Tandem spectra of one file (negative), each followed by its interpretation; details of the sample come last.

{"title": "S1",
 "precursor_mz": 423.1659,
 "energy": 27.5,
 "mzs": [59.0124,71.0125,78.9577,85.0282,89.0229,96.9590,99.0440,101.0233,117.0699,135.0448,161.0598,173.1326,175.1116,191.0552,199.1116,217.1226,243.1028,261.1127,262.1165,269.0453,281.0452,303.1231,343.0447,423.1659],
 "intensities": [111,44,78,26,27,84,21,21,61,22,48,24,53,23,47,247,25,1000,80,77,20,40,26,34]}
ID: C21H27O9-; most likely C21H28O9 as [M-H]-. No structure assigned.

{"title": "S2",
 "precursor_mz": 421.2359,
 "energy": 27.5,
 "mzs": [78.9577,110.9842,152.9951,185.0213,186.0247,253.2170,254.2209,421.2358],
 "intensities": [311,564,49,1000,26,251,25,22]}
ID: Best ion formula, uncertain: C20H38O7P-. The call may need more than this one scan.

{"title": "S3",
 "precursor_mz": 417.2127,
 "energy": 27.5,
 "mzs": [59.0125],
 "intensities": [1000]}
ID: Best ion formula, uncertain: C20H33O9-.

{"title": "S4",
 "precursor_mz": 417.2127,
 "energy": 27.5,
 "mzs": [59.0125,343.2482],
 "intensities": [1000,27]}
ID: Best ion formula, uncertain: C20H33O9-.

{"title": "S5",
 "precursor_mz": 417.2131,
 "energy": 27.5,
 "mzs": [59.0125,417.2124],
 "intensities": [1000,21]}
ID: Best ion formula, uncertain: C20H33O9-.

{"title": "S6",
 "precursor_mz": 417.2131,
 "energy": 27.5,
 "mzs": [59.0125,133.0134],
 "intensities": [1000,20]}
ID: Best ion formula, uncertain: C20H33O9-.

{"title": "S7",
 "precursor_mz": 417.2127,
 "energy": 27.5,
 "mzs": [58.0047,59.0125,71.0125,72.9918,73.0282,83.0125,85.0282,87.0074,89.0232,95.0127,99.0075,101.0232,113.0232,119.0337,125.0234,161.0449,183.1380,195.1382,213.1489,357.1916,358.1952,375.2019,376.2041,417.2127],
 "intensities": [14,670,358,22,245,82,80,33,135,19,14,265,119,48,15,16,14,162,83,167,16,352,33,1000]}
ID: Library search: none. Formula: undetermined. Neutral losses: C2H2O to 375.2019, C2H4O2 to 357.1916.

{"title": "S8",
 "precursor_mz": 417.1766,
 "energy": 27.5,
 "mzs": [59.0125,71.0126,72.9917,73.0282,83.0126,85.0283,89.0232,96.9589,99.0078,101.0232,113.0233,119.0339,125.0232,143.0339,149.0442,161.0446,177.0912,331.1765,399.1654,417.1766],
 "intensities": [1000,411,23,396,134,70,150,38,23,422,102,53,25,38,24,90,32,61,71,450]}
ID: Best ion formula, uncertain: C19H29O10-. The call may need more than this one scan.

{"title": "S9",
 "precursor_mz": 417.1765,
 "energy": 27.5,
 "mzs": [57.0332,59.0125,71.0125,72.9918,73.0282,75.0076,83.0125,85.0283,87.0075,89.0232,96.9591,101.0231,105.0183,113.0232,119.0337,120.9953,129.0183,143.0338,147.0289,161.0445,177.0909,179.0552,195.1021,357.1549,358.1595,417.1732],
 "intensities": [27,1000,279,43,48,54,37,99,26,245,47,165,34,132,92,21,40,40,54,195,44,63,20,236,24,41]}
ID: Best ion formula, uncertain: C19H29O10-. The call may need more than this one scan.

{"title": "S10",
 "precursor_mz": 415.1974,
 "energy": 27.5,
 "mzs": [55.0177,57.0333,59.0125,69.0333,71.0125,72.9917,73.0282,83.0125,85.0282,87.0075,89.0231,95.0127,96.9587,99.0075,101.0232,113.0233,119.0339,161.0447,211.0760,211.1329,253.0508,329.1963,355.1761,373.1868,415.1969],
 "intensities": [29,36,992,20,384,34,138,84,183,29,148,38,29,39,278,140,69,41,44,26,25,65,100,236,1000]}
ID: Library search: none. Formula: undetermined. Neutral losses: C2H2O to 373.1868, C2H4O2 to 355.1761.

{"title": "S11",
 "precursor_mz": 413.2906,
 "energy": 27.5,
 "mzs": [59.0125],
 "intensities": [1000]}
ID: C23H41O6-; most likely C23H42O6 as [M-H]-. No structure assigned.

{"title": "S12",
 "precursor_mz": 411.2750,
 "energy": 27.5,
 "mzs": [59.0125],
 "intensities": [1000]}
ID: C23H39O6-; most likely C23H40O6 as [M-H]-. No structure assigned.

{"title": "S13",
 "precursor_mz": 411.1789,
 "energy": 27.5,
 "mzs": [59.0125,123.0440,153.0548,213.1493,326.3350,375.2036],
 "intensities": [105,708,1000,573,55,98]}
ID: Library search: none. Formula: undetermined.

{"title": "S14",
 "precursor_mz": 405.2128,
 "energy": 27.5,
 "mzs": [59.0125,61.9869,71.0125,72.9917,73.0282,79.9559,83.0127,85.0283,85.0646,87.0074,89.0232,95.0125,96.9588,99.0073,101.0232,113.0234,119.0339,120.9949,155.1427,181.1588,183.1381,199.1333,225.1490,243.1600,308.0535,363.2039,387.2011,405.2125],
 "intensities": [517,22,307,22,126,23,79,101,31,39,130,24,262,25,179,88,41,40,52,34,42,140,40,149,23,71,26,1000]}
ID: C19H33O9-; most likely C19H34O9 as [M-H]-. No structure assigned.

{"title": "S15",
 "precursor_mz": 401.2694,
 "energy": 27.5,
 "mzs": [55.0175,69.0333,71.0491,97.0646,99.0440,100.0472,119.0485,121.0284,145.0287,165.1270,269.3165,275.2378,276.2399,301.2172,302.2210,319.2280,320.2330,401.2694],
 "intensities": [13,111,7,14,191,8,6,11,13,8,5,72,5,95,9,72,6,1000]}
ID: Ion formula C25H37O4-; adduct and structure open.

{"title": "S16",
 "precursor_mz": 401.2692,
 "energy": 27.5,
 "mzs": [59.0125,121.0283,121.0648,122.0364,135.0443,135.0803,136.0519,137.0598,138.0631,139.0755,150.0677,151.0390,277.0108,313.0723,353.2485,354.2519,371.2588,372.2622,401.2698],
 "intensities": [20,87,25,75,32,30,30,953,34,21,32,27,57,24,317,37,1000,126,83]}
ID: Ion formula C25H37O4-; adduct and structure open.

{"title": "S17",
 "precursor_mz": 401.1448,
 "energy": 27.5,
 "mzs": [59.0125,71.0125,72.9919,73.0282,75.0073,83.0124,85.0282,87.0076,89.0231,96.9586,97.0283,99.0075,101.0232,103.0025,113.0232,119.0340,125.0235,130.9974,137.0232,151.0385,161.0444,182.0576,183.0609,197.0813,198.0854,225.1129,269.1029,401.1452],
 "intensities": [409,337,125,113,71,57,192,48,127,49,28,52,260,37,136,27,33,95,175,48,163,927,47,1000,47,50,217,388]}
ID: C18H25O10-; most likely C18H26O10 as [M-H]-. No structure assigned.

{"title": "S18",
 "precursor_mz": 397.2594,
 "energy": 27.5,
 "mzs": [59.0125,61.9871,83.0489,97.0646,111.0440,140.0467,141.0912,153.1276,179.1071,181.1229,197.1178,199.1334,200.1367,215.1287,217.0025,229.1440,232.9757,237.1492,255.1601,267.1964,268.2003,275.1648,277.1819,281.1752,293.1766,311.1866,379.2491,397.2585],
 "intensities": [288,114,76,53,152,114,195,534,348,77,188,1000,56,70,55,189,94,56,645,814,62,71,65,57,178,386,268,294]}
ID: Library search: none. Formula: undetermined. Neutral losses: H2O to 379.2491. Low-mass fragments fit 140.0467 C5H6N3O2-.

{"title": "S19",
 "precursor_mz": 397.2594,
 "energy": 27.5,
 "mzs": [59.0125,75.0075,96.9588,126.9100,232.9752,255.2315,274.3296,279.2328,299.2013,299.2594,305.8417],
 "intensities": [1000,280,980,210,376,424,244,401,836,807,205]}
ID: Best ion formula, uncertain: C22H37O6-.

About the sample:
Source given for the study: Taraxacum mongolicum
Instrument: Q Exactive
Title: Reference metabolome of Taraxacum mongolicum, several tissues, redundant spectra removed
